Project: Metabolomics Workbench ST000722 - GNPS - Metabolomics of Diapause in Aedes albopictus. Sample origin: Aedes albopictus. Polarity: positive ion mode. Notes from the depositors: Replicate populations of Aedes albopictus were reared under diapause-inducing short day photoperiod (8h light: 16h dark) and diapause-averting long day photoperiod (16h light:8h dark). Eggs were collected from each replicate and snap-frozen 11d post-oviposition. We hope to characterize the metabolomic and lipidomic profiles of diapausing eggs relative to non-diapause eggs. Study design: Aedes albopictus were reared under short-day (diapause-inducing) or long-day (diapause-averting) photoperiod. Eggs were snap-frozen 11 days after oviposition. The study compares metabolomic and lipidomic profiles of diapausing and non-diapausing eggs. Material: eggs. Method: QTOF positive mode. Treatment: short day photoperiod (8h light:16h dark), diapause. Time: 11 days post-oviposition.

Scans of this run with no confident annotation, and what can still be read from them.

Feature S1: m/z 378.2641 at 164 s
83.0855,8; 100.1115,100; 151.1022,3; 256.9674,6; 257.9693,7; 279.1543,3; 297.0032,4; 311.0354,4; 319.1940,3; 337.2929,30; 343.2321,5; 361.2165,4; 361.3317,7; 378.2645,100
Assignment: Ion formula probably C22H36NO4+. This spectrum alone may not be enough to confirm it. Confidence 0.67.
Assigned peaks: 83.0855 C6H11+; 100.1115 C6H14N+; 378.2645 C22H36NO4+ (precursor)
Possible structures for C22H35NO4 [M+H]+ (probability): CCCCCCCCOC(=O)c1ccccc1C(=O)OCCN(CC)CC (0.11); not listed (0.89)

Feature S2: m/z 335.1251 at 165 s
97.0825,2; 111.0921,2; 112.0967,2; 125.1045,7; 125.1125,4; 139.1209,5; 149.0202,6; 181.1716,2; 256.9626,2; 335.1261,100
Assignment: Composition C19H20NaO4+; not identified further. Another ion of the same compound would help confirm this.

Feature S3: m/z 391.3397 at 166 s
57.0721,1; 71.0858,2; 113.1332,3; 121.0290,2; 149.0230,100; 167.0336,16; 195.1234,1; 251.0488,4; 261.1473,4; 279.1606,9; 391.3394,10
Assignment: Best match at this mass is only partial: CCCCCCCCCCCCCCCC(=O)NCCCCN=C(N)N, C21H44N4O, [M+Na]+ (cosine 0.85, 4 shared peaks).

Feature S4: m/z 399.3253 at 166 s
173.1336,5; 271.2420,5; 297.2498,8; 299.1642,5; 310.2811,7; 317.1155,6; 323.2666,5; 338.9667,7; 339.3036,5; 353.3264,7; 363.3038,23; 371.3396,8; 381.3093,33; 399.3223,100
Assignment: Ion formula probably C27H43O2+.

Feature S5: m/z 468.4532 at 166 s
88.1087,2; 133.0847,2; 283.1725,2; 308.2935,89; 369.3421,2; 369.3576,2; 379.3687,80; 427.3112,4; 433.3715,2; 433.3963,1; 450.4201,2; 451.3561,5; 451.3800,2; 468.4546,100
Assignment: Tentative formulas, best first: C28H58N3O2+, score 0.31.

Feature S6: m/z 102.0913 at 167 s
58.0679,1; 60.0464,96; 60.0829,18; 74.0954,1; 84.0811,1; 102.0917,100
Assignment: Ion formula probably C5H12NO+.

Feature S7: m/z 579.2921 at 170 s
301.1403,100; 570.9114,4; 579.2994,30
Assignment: Ion formula probably C32H44NaO8+. Confidence 0.65.
Assigned peaks: 301.1403 C16H22NaO4+

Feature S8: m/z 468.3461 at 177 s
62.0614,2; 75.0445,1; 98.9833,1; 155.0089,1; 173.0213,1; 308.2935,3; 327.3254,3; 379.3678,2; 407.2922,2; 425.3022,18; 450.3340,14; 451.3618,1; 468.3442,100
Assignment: Likely the lipid LPE O-18:0 (C23H50NO6P, [M+H]+). Confidence 0.74.
Assigned peaks: 75.0445 C3H7O2+; 308.2935 C20H38NO+; 327.3254 C21H43O2+; 407.2922 C21H44O5P+ (loss of C2H7NO); 425.3022 C21H46O6P+ (loss of C2H5N); 450.3340 C23H49NO5P+ (loss of H2O); 468.3442 C23H51NO6P+ (precursor)

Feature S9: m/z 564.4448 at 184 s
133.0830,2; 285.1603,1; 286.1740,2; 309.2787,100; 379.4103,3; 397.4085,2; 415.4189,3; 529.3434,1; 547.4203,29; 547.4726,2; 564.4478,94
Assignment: [M+NH4]+ of C30H58O8; probably CCCCCCCCC=CCCCCCCCC(=O)OCCOCCOCCOCCOCCOCCO or a near isomer. Confidence 0.73.
Assigned peaks: 309.2787 C20H37O2+; 547.4203 C30H59O8+ (loss of NH3); 564.4478 C30H62NO8+ (precursor)
Possible structures for C30H58O8 [M+NH4]+ (probability): CCCCCCCCC=CCCCCCCCC(=O)OCCOCCOCCOCCOCCOCCO (0.73); not listed (0.27)

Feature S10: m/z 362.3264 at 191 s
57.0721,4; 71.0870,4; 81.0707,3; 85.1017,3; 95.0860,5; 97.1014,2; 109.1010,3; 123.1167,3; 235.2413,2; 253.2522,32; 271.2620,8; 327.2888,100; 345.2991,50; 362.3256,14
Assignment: Likely the lipid MG 17:0 (C20H40O4, [M+NH4]+). Confidence 0.83.
Assigned peaks: 95.0860 C7H11+; 253.2522 C17H33O+; 271.2620 C17H35O2+ (loss of C3H9NO2); 327.2888 C20H39O3+ (loss of H2O + NH3); 345.2991 C20H41O4+ (loss of NH3); 362.3256 C20H44NO4+ (precursor)

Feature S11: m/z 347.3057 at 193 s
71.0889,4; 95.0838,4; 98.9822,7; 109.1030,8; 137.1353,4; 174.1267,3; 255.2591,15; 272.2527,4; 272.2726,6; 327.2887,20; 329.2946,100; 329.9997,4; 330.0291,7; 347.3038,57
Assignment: Ion formula probably C20H41O4+. What was isolated is the M+2 isotope of that ion.

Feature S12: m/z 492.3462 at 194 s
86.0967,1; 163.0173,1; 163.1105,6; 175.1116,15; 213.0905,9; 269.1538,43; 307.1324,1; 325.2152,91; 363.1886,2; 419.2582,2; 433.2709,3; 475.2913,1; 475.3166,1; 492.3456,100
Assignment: C32H46NO3+; most likely C32H42O3 as [M+NH4]+. No structure assigned. Confidence 0.86.
Assigned peaks: 163.1105 C11H15O+; 175.1116 C12H15O+; 213.0905 C14H13O2+; 269.1538 C18H21O2+; 325.2152 C22H29O2+; 492.3456 C32H46NO3+ (precursor)
Possible structures for C32H42O3 [M+NH4]+ (probability): 1-[1,1-bis(4-butoxyphenyl)ethyl]-4-butoxybenzene, CCCCOc1ccc(C(C)(c2ccc(OCCCC)cc2)c2ccc(OCCCC)cc2)cc1 (0.07); CC(C)(C)c1ccc(O)c(Cc2cc(C(C)(C)C)cc(Cc3cc(C(C)(C)C)ccc3O)c2O)c1 (0.05); not listed (0.88)

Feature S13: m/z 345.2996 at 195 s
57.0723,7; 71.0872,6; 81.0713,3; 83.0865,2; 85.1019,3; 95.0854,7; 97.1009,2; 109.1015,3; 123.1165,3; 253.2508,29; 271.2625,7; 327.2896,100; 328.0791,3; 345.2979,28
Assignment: A weak lead: MG 17:0, C20H40O4, [M+H]+. Confidence 0.62.
Assigned peaks: 95.0854 C7H11+; 253.2508 C17H33O+ (loss of C3H8O3); 271.2625 C17H35O2+ (loss of C3H6O2); 327.2896 C20H39O3+ (loss of H2O); 345.2979 C20H41O4+ (precursor)

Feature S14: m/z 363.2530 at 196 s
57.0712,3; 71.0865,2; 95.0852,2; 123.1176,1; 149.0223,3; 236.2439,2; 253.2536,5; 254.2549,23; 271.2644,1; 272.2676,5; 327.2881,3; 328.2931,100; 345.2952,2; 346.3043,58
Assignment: Ion formula probably C22H35O4+. Much of the strong signal is not assigned to this ion.

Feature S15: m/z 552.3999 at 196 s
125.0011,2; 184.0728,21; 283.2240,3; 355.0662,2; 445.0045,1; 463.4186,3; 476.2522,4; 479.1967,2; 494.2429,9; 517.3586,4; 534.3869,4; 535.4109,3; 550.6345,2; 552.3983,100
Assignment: A weak lead: PC O-20:0, C28H58NO7P, [M+H]+.

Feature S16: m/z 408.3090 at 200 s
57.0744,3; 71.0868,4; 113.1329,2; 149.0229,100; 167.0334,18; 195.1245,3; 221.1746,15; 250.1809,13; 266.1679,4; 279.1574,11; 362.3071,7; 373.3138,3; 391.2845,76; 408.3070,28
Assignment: C24H42NO4+; most likely C24H38O4 as [M+NH4]+. No structure assigned. Confidence 0.87.
Assigned peaks: 149.0229 C8H5O3+; 167.0334 C8H7O4+; 221.1746 C11H25O4+; 250.1809 C15H24NO2+; 279.1574 C16H23O4+; 362.3071 C23H40NO2+ (loss of CH2O2); 391.2845 C24H39O4+ (loss of NH3); 408.3070 C24H42NO4+ (precursor)
Possible structures for C24H38O4 [M+NH4]+ (probability): Bis(2-ethylhexyl) terephthalate, CCCCC(CC)COC(=O)c1ccc(C(=O)OCC(CC)CCCC)cc1 (0.30); bis(2-ethylhexyl) benzene-1,3-dicarboxylate, CCCCC(CC)COC(=O)c1cccc(C(=O)OCC(CC)CCCC)c1 (0.09); dioctyl benzene-1,4-dicarboxylate, CCCCCCCCOC(=O)c1ccc(C(=O)OCCCCCCCC)cc1 (0.06); bis(6-methylheptyl) benzene-1,3-dicarboxylate, CC(C)CCCCCOC(=O)c1cccc(C(=O)OCCCCCC(C)C)c1 (0.04); dioctyl benzene-1,3-dicarboxylate, CCCCCCCCOC(=O)c1cccc(C(=O)OCCCCCCCC)c1 (0.04); not listed (0.47)

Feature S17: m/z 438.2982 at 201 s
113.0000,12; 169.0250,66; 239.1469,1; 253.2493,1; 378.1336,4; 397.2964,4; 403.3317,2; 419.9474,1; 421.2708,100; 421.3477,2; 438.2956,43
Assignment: Tentative formulas, best first: C21H45NO6P+, score 0.72; C26H41NNaO3+, score 0.18. If C21H45NO6P+: assigned ions: 421.2708 C21H42O6P+, 169.0250 C4H10O5P+, 113.0000 CH6O4P+. Mass differences fit NH3 to 421.2708.

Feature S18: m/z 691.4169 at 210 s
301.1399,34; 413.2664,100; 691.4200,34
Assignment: Ion formula probably C40H60NaO8+. Confidence 0.90.
Assigned peaks: 301.1399 C16H22NaO4+; 691.4200 C40H60NaO8+ (precursor)

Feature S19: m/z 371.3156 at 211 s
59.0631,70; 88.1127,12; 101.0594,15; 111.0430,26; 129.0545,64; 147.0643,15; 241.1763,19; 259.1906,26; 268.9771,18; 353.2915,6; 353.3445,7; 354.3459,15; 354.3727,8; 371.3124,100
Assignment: Ion formula probably C22H43O4+. This spectrum alone may not be enough to confirm it.

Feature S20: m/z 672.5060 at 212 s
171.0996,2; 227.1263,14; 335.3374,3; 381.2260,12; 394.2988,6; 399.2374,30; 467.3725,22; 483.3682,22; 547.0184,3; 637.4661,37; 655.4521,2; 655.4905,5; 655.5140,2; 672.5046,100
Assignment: Ion formula probably C37H70NO9+.
Assigned peaks: 227.1263 C12H19O4+; 399.2374 C21H35O7+; 467.3725 C28H51O5+; 483.3682 C28H51O6+; 637.4661 C37H65O8+ (loss of H2O + NH3); 672.5046 C37H70NO9+ (precursor)

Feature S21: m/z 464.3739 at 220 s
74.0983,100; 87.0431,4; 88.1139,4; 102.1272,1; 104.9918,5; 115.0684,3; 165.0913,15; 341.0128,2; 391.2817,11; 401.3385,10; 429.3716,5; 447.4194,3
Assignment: Likely siloxane background ion. A better scan would help confirm this. Confidence 0.93.

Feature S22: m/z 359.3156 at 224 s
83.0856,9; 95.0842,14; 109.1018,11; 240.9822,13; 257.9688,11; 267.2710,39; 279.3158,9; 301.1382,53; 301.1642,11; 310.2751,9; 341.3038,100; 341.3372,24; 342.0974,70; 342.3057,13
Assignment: Mass differences fit H2O to 341.3038. Fragments with one fitting formula: 109.1018 C8H13+, 83.0856 C6H11+.

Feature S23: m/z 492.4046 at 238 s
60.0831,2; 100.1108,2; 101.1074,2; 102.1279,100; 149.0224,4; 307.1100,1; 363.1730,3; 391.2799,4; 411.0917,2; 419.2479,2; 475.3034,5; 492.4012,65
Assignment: Tentative formulas, best first: C30H54NO4+, score 0.64. If right, neutral C30H53NO4, [M+H]+. Fragments with one fitting formula: 102.1279 C6H16N+.

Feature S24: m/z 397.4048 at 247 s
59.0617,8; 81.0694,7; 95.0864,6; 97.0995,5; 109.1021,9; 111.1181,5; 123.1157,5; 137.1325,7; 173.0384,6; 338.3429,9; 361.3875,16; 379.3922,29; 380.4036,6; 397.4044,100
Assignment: C26H53O2+; most likely C26H52O2 as [M+H]+. No structure assigned.

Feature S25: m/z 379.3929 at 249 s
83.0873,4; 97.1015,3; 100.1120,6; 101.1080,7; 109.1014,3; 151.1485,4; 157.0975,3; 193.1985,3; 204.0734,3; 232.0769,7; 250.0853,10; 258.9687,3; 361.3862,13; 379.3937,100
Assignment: Ion formula probably C26H51O+. Another ion of the same compound would help confirm this.

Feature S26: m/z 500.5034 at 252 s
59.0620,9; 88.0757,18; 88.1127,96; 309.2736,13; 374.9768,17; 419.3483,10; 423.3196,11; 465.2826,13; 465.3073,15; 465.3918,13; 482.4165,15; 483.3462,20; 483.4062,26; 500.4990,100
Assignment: Ion formula probably C31H66NO3+.

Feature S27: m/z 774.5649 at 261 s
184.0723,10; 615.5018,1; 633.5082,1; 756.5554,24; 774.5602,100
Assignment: Likely the lipid PC 34:2;O (C42H80NO9P, [M+H]+). Confidence 0.75.
Assigned peaks: 184.0723 C5H15NO4P+; 633.5082 C39H69O6+; 756.5554 C42H79NO8P+ (loss of H2O); 774.5602 C42H81NO9P+ (precursor)

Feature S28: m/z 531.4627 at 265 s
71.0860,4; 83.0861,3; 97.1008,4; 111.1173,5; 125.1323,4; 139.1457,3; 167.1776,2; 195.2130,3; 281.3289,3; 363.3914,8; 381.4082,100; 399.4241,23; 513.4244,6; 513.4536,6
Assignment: Tentative formulas, best first: C31H63O6+, score 0.89; C32H59N4O2+, score 0.09. If right, neutral C31H62O6, [M+H]+. If C31H63O6+: main product ions: 513.4536 C31H61O5+, 381.4082 C26H53O+, 111.1173 C8H15+.

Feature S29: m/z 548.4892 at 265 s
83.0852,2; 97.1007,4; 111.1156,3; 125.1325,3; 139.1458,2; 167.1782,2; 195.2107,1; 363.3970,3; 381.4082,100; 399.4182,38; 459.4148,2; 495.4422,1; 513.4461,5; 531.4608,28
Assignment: Tentative formulas, best first: C31H66NO6+, score 0.84. If right, neutral C31H62O6, [M+NH4]+. If C31H66NO6+: fragments: 531.4608 C31H63O6+, 399.4182 C26H55O2+, 381.4082 C26H53O+. Mass differences fit NH3 to 531.4608.
